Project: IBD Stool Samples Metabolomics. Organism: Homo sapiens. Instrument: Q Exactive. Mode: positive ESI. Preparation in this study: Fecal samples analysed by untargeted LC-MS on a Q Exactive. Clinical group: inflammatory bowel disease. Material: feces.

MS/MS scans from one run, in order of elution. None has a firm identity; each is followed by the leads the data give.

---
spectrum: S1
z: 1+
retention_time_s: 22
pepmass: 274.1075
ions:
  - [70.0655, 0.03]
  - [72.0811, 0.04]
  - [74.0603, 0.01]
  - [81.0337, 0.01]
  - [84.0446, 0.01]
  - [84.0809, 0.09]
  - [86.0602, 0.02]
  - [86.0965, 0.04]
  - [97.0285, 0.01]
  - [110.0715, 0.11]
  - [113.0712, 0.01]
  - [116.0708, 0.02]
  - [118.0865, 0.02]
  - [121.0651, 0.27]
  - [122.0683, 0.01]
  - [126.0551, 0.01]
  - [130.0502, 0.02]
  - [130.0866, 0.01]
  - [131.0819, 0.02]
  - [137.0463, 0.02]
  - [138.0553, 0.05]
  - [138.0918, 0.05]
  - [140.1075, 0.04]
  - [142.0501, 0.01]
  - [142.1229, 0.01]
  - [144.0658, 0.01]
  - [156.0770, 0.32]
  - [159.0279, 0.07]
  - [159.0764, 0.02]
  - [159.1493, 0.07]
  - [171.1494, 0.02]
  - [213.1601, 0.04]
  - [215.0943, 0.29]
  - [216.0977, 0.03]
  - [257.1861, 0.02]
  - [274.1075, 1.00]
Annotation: Fragments with one fitting formula: 156.0770 C6H10N3O2+, 140.1075 C8H14NO+, 138.0918 C8H12NO+, 138.0553 C7H8NO2+, 137.0463 C5H5N4O+, 131.0819 C5H11N2O2+, 121.0651 C8H9O+, 118.0865 C5H12NO2+, 116.0708 C5H10NO2+, 110.0715 C5H8N3+, 86.0965 C5H12N+, 84.0809 C5H10N+, 72.0811 C4H10N+, 70.0655 C4H8N+. Often a marker: 110.0715 (histidine immonium), 84.0809 (lysine or pipecolate immonium); isomers are possible.

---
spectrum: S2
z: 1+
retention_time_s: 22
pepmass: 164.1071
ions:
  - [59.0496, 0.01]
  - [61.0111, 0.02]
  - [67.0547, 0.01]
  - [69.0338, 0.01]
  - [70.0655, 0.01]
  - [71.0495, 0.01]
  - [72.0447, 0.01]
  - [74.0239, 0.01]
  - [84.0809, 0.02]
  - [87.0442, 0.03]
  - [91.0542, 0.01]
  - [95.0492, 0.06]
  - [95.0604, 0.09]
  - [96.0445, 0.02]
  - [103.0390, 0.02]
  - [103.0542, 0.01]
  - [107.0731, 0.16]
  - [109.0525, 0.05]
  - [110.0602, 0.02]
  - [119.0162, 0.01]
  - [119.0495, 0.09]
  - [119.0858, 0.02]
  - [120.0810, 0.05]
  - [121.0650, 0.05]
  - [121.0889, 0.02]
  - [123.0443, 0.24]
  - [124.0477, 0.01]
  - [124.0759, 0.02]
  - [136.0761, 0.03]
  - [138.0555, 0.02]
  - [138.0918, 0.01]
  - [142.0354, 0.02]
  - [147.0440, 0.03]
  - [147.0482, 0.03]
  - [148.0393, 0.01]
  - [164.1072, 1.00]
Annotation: Ion C10H14NO+, likely [M+H]+ of C10H13NO; structure open. (p = 0.91).
Annotated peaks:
  m/z 164.1072 C10H14NO+ precursor
  m/z 138.0918 C8H12NO+ (C2H2 lost)
  m/z 136.0761 C8H10NO+ (C2H4 lost)
  m/z 124.0759 C7H10NO+ (C3H4 lost)
  m/z 121.0650 C8H9O+ (C2H5N lost)
  m/z 120.0810 C8H10N+ (C2H4O lost)
  m/z 119.0858 C9H11+ (CH3NO lost)
  m/z 119.0495 C8H7O+ (C2H7N lost)
  m/z 110.0602 C6H8NO+ (C4H6 lost)
  m/z 109.0525 C6H7NO+•
  m/z 107.0731 C7H9N+•
  m/z 103.0542 C8H7+ (C2H7NO lost)
  m/z 96.0445 C5H6NO+ (C5H8 lost)
  m/z 95.0492 C6H7O+ (C4H7N lost)
  m/z 91.0542 C7H7+ (C3H7NO lost)
  m/z 84.0809 C5H10N+ (C5H4O lost)
  m/z 72.0447 C3H6NO+ (C7H8 lost)
  m/z 71.0495 C4H7O+ (C6H7N lost)
  m/z 70.0655 C4H8N+ (C6H6O lost)
  m/z 69.0338 C4H5O+ (C6H9N lost)
  m/z 67.0547 C5H7+ (C5H7NO lost)
  m/z 59.0496 C3H7O+ (C7H7N lost)

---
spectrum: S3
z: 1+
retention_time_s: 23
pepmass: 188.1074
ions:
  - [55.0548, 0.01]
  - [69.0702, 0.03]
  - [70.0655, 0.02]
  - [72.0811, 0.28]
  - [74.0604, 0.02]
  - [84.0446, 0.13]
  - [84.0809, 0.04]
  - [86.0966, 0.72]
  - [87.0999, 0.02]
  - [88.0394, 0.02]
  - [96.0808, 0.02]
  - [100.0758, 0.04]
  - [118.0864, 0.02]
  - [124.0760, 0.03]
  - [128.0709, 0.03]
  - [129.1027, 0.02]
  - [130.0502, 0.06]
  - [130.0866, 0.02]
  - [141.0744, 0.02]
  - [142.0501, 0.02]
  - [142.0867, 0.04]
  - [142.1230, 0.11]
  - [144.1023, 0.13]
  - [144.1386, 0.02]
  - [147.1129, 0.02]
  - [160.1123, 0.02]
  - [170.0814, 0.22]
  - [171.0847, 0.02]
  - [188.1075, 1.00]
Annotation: Best ion formula, uncertain: C12H14NO+. Another ion of the same compound would help confirm this.

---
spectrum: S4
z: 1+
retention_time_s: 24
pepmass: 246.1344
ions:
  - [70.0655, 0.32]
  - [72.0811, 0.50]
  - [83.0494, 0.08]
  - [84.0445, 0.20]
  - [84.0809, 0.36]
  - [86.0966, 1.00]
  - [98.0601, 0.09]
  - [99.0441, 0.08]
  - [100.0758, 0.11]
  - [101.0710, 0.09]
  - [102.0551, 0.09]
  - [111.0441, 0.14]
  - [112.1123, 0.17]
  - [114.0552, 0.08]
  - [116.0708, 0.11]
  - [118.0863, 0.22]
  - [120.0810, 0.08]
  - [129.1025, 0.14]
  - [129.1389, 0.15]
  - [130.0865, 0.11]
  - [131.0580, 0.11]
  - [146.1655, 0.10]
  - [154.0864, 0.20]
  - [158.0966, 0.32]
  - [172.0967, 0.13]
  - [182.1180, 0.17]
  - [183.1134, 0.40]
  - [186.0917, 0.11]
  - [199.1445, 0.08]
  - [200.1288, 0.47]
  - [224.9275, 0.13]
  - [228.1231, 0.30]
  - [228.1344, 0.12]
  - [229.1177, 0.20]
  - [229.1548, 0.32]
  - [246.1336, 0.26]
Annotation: Ion C11H20NO5+, likely [M+H]+ of C11H19NO5; structure open. Likely class: Carboxylic acids and derivatives. (p = 0.82).
Annotated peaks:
  m/z 246.1336 C11H20NO5+ precursor
  m/z 228.1231 C11H18NO4+ (H2O lost)
  m/z 200.1288 C10H18NO3+ (CH2O2 lost)
  m/z 182.1180 C10H16NO2+ (CH2O2 + H2O lost)
  m/z 172.0967 C8H14NO3+ (C3H6O2 lost)
  m/z 154.0864 C8H12NO2+ (C3H8O3 lost)
  m/z 130.0865 C6H12NO2+ (C5H8O3 lost)
  m/z 120.0810 C8H10N+ (C3H10O5 lost)
  m/z 118.0863 C5H12NO2+ (C6H8O3 lost)
  m/z 116.0708 C5H10NO2+ (C6H10O3 lost)
  m/z 114.0552 C5H8NO2+ (C6H12O3 lost)
  m/z 112.1123 C7H14N+ (C4H6O5 lost)
  m/z 111.0441 C6H7O2+ (C5H13NO3 lost)
  m/z 102.0551 C4H8NO2+ (C7H12O3 lost)
  m/z 100.0758 C5H10NO+ (C6H10O4 lost)
  m/z 99.0441 C5H7O2+ (C6H13NO3 lost)
  m/z 98.0601 C5H8NO+ (C6H12O4 lost)
  m/z 86.0966 C5H12N+ (C6H8O5 lost)
  m/z 84.0809 C5H10N+ (C6H10O5 lost)
  m/z 84.0445 C4H6NO+ (C7H14O4 lost)
  m/z 83.0494 C5H7O+ (C6H13NO4 lost)
  m/z 72.0811 C4H10N+ (C7H10O5 lost)
  m/z 70.0655 C4H8N+ (C7H12O5 lost)

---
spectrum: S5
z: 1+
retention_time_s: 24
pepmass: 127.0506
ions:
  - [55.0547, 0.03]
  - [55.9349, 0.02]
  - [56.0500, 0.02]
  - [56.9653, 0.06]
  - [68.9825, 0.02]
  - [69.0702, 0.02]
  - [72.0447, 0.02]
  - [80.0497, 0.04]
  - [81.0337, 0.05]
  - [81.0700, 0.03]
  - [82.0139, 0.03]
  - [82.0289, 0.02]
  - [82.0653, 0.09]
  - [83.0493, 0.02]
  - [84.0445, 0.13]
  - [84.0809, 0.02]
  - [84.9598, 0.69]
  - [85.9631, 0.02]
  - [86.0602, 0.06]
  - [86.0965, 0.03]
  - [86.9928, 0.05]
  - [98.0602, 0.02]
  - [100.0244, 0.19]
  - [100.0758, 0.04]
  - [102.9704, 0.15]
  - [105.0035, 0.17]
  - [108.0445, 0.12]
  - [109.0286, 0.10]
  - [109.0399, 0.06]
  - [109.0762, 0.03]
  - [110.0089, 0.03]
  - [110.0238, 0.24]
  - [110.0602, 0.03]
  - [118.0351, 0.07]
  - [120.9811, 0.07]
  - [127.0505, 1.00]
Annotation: Likely Thymine, Cc1cnc(O)nc1O (C5H6N2O2, [M+H]+).

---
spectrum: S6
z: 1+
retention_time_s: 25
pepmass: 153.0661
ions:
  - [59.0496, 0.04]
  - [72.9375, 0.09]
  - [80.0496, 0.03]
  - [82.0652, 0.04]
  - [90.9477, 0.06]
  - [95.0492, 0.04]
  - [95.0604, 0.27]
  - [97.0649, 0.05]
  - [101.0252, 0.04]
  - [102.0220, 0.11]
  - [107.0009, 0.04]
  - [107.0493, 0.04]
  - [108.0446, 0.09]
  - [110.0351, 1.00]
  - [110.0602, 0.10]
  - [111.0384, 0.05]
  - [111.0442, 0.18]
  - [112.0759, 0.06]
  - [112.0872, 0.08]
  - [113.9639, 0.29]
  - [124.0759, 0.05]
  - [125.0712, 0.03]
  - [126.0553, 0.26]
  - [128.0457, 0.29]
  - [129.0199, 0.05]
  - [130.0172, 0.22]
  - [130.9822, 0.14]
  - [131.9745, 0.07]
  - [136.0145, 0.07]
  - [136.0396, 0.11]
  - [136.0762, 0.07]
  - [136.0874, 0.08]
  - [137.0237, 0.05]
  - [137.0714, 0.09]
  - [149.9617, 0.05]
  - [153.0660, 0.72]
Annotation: Ion C7H9N2O2+, likely [M+H]+ of C7H8N2O2; structure open.

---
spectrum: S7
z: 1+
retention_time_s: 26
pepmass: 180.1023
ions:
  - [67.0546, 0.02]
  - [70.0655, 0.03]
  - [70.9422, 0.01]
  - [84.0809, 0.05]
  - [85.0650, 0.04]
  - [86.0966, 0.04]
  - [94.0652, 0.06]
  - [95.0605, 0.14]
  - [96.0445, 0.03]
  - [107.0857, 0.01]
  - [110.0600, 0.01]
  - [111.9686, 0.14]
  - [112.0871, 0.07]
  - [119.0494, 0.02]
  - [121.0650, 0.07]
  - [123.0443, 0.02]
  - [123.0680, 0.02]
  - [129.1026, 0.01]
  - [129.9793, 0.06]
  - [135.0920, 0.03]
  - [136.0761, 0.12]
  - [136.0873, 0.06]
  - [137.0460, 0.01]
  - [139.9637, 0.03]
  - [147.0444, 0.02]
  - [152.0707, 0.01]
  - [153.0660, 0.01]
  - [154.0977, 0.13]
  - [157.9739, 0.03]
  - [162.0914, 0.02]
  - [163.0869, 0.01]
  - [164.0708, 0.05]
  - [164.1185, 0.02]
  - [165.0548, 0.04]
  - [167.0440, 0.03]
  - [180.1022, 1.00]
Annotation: The ion is C10H14NO2+.

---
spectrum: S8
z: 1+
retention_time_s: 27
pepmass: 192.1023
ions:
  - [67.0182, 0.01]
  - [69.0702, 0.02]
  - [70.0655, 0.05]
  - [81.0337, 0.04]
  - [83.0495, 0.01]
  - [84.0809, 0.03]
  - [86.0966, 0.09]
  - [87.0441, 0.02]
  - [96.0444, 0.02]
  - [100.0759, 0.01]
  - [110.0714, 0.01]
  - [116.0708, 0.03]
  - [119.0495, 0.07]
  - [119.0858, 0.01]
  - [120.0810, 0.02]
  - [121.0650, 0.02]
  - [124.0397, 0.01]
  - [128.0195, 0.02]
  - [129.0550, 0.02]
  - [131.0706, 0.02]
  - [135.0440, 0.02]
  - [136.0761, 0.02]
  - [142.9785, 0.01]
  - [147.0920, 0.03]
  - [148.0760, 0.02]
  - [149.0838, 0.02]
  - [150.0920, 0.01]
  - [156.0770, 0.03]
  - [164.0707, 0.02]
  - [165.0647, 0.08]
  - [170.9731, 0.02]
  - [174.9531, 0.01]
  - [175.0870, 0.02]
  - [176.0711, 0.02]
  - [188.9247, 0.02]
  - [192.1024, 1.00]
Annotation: The ion is C11H14NO2+. A better scan would help confirm this. (p = 0.95).
Annotated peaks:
  m/z 192.1024 C11H14NO2+ precursor
  m/z 176.0711 C10H10NO2+ (CH4 lost)
  m/z 164.0707 C9H10NO2+ (C2H4 lost)
  m/z 150.0920 C9H12NO+ (C2H2O lost)
  m/z 149.0838 C9H11NO+•
  m/z 148.0760 C9H10NO+ (C2H4O lost)
  m/z 136.0761 C8H10NO+ (C3H4O lost)
  m/z 135.0440 C8H7O2+ (C3H7N lost)
  m/z 124.0397 C6H6NO2+ (C5H8 lost)
  m/z 121.0650 C8H9O+ (C3H5NO lost)
  m/z 120.0810 C8H10N+ (C3H4O2 lost)
  m/z 119.0858 C9H11+ (C2H3NO2 lost)
  m/z 119.0495 C8H7O+ (C3H7NO lost)
  m/z 116.0708 C5H10NO2+ (C6H4 lost)
  m/z 100.0759 C5H10NO+ (C6H4O lost)
  m/z 96.0444 C5H6NO+ (C6H8O lost)
  m/z 87.0441 C4H7O2+ (C7H7N lost)
  m/z 84.0809 C5H10N+ (C6H4O2 lost)
  m/z 83.0495 C5H7O+ (C6H7NO lost)
  m/z 81.0337 C5H5O+ (C6H9NO lost)
  m/z 70.0655 C4H8N+ (C7H6O2 lost)
  m/z 69.0702 C5H9+ (C6H5NO2 lost)
  m/z 67.0182 C4H3O+ (C7H11NO lost)

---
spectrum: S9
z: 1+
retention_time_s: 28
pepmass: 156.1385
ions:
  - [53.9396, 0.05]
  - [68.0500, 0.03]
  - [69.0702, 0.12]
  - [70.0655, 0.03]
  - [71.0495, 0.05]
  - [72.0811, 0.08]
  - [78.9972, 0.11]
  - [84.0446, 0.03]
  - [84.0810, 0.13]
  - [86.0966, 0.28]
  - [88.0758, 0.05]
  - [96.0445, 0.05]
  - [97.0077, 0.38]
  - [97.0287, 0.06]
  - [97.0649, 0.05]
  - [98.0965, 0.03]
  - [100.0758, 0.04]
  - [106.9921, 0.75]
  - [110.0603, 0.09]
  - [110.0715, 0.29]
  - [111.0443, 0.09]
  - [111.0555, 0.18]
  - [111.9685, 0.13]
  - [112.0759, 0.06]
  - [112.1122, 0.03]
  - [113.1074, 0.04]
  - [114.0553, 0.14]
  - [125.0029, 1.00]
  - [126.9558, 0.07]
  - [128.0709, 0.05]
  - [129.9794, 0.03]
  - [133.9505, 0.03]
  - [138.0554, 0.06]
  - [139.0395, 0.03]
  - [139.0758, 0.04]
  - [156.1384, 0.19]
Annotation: The ion is C9H18NO+. Another ion of the same compound would help confirm this. Some main peaks are unassigned, so the spectrum may be mixed.

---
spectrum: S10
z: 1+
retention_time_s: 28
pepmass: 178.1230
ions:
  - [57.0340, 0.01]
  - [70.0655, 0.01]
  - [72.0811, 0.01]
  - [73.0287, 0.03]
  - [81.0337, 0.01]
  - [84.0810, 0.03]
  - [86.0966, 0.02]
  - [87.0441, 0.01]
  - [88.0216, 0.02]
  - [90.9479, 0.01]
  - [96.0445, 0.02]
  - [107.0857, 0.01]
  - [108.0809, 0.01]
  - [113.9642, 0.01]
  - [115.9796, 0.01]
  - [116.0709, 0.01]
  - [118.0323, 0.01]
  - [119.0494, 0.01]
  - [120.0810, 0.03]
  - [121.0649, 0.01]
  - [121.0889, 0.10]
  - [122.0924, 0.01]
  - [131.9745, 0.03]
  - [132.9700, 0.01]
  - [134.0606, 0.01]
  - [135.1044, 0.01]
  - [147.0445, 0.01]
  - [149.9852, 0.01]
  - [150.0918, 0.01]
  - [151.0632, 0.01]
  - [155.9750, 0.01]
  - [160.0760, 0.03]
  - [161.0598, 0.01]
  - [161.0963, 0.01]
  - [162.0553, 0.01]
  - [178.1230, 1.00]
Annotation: Best ion formula, uncertain: C11H16NO+. (p = 0.78).
Annotated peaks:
  m/z 178.1230 C11H16NO+ precursor
  m/z 161.0963 C11H13O+ (NH3 lost)
  m/z 150.0918 C9H12NO+ (C2H4 lost)
  m/z 135.1044 C9H13N+•
  m/z 134.0606 C8H8NO+ (C3H8 lost)
  m/z 121.0889 C8H11N+•
  m/z 121.0649 C8H9O+ (C3H7N lost)
  m/z 120.0810 C8H10N+ (C3H6O lost)
  m/z 119.0494 C8H7O+ (C3H9N lost)
  m/z 108.0809 C7H10N+ (C4H6O lost)
  m/z 107.0857 C8H11+ (C3H5NO lost)
  m/z 96.0445 C5H6NO+ (C6H10 lost)
  m/z 86.0966 C5H12N+ (C6H4O lost)
  m/z 84.0810 C5H10N+ (C6H6O lost)
  m/z 81.0337 C5H5O+ (C6H11N lost)
  m/z 72.0811 C4H10N+ (C7H6O lost)
  m/z 70.0655 C4H8N+ (C7H8O lost)
  m/z 57.0340 C3H5O+ (C8H11N lost)

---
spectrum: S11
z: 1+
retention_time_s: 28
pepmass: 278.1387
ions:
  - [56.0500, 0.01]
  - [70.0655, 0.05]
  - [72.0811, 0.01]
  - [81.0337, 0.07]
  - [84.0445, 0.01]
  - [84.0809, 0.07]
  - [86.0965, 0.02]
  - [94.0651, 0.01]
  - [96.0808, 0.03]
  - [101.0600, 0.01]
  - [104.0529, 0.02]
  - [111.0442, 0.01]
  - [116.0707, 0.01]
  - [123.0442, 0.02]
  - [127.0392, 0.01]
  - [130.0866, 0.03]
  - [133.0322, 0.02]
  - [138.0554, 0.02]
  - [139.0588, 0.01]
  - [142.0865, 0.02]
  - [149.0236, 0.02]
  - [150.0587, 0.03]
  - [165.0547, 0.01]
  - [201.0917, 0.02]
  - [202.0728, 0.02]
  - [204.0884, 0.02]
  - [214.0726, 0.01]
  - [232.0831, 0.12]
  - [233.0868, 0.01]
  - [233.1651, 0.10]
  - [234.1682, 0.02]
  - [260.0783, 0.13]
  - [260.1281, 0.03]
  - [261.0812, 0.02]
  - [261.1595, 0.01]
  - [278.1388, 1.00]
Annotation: Best ion formula, uncertain: C15H20NO4+. A better scan would help confirm this.

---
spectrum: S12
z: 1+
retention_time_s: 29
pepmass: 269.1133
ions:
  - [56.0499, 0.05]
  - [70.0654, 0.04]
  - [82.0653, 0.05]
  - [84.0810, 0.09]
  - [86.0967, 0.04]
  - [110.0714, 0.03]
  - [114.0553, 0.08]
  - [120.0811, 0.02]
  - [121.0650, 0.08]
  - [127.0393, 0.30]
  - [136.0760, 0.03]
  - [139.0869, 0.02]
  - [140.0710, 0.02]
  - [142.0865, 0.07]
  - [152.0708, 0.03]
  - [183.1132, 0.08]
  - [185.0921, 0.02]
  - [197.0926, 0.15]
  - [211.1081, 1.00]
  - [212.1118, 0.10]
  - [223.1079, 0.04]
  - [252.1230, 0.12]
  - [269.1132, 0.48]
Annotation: Ion C12H17N2O5+, likely [M+H]+ of C12H16N2O5; structure open. (p = 0.85).
Annotated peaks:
  m/z 269.1132 C12H17N2O5+ precursor
  m/z 223.1079 C11H15N2O3+ (CH2O2 lost)
  m/z 211.1081 C10H15N2O3+ (C2H2O2 lost)
  m/z 197.0926 C9H13N2O3+ (C3H4O2 lost)
  m/z 183.1132 C9H15N2O2+ (C3H2O3 lost)
  m/z 142.0865 C7H12NO2+ (C5H5NO3 lost)
  m/z 127.0393 C6H7O3+ (C6H10N2O2 lost)
  m/z 121.0650 C8H9O+ (C4H8N2O4 lost)
  m/z 114.0553 C5H8NO2+ (C7H9NO3 lost)
  m/z 86.0967 C5H12N+ (C7H5NO5 lost)
  m/z 84.0810 C5H10N+ (C7H7NO5 lost)
  m/z 82.0653 C5H8N+ (C7H9NO5 lost)
  m/z 56.0499 C3H6N+

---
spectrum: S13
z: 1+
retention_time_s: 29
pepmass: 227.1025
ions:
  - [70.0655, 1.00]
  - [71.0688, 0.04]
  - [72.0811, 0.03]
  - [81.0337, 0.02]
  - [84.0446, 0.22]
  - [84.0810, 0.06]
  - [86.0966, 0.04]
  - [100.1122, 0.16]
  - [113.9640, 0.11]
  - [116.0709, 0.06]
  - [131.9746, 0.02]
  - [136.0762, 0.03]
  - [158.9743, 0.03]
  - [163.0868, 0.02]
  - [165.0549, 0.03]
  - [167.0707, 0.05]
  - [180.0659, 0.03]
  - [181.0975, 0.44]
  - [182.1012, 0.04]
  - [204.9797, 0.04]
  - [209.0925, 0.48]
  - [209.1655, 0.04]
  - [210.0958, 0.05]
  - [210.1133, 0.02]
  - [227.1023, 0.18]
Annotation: [M+H]+ of C10H14N2O4; probably Cyclo(Pro-Glu), O=C(O)CCC1NC(=O)C2CCCN2C1=O or a near isomer. Likely class: Carboxylic acids and derivatives. (p = 0.72).
Annotated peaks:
  m/z 227.1023 C10H15N2O4+ precursor
  m/z 209.0925 C10H13N2O3+ (H2O lost)
  m/z 181.0975 C9H13N2O2+ (CH2O2 lost)
  m/z 167.0707 C9H11O3+ (CH4N2O lost)
  m/z 116.0709 C5H10NO2+ (C5H5NO2 lost)
  m/z 84.0810 C5H10N+ (C5H5NO4 lost)
  m/z 84.0446 C4H6NO+ (C6H9NO3 lost)
  m/z 70.0655 C4H8N+ (C6H7NO4 lost)
Possible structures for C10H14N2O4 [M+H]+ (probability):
  Cyclo(Pro-Glu), O=C(O)CCC1NC(=O)C2CCCN2C1=O: 0.72
  something else: 0.28

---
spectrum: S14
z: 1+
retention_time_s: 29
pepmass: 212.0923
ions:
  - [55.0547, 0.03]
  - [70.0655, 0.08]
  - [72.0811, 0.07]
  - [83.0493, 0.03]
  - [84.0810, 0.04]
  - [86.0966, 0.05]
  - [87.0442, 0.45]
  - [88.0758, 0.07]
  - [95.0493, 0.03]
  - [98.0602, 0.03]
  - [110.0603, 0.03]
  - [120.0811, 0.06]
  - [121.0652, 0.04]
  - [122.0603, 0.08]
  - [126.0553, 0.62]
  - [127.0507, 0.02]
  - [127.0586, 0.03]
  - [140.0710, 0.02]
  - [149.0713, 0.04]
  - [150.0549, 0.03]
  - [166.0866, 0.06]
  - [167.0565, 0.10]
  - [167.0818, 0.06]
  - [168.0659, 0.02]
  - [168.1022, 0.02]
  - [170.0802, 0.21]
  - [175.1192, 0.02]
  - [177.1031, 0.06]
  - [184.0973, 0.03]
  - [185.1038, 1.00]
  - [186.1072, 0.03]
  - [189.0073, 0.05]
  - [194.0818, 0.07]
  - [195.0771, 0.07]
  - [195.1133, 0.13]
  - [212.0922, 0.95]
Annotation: Best ion formula, uncertain: C10H14NO4+.

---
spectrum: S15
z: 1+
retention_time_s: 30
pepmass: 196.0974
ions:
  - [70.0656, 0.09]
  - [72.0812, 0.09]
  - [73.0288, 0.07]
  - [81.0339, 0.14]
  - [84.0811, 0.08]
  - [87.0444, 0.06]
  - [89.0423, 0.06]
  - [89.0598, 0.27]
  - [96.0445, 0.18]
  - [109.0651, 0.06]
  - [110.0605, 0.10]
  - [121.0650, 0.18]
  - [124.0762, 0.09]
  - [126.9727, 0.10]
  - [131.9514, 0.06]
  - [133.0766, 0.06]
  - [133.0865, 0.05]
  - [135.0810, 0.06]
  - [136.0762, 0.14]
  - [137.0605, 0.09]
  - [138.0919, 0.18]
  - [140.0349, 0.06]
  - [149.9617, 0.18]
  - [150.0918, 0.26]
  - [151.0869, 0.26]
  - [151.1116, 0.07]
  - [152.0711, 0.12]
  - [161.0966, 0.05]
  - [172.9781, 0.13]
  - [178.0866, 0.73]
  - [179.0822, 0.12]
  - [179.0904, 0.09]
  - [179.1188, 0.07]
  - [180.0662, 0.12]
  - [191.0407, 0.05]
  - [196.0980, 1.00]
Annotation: Ion C10H14NO3+, likely [M+H]+ of C10H13NO3; structure open. (p = 0.82).
Annotated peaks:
  m/z 196.0980 C10H14NO3+ precursor
  m/z 180.0662 C9H10NO3+ (CH4 lost)
  m/z 178.0866 C10H12NO2+ (H2O lost)
  m/z 152.0711 C8H10NO2+ (C2H4O lost)
  m/z 150.0918 C9H12NO+ (CH2O2 lost)
  m/z 140.0349 C6H6NO3+ (C4H8 lost)
  m/z 138.0919 C8H12NO+ (C2H2O2 lost)
  m/z 137.0605 C8H9O2+ (C2H5NO lost)
  m/z 136.0762 C8H10NO+ (C2H4O2 lost)
  m/z 135.0810 C9H11O+ (CH3NO2 lost)
  m/z 124.0762 C7H10NO+ (C3H4O2 lost)
  m/z 121.0650 C8H9O+ (C2H5NO2 lost)
  m/z 110.0605 C6H8NO+ (C4H6O2 lost)
  m/z 109.0651 C7H9O+ (C3H5NO2 lost)
  m/z 96.0445 C5H6NO+ (C5H8O2 lost)
  m/z 89.0598 C4H9O2+ (C6H5NO lost)
  m/z 87.0444 C4H7O2+ (C6H7NO lost)
  m/z 84.0811 C5H10N+ (C5H4O3 lost)
  m/z 81.0339 C5H5O+ (C5H9NO2 lost)
  m/z 73.0288 C3H5O2+ (C7H9NO lost)
  m/z 72.0812 C4H10N+ (C6H4O3 lost)
  m/z 70.0656 C4H8N+ (C6H6O3 lost)

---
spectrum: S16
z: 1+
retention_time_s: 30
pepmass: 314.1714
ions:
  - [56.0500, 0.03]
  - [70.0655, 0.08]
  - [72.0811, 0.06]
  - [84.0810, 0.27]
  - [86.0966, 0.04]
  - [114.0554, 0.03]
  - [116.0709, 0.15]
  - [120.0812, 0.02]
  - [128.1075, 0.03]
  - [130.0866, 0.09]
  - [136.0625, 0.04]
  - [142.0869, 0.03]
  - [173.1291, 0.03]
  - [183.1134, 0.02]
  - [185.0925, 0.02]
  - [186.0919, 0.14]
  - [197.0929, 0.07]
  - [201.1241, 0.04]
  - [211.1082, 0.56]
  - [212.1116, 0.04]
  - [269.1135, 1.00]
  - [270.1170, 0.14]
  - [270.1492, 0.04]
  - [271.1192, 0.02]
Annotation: Best ion formula, uncertain: C14H24N3O5+. (p = 0.66).
Annotated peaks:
  m/z 269.1135 C12H17N2O5+ (C2H7N lost)
  m/z 211.1082 C10H15N2O3+ (C4H9NO2 lost)
  m/z 197.0929 C9H13N2O3+ (C5H11NO2 lost)
  m/z 186.0919 C12H12NO+ (C2H12N2O4 lost)
  m/z 130.0866 C6H12NO2+ (C8H12N2O3 lost)
  m/z 116.0709 C5H10NO2+ (C9H14N2O3 lost)
  m/z 86.0966 C5H12N+
  m/z 84.0810 C5H10N+
  m/z 72.0811 C4H10N+
  m/z 70.0655 C4H8N+
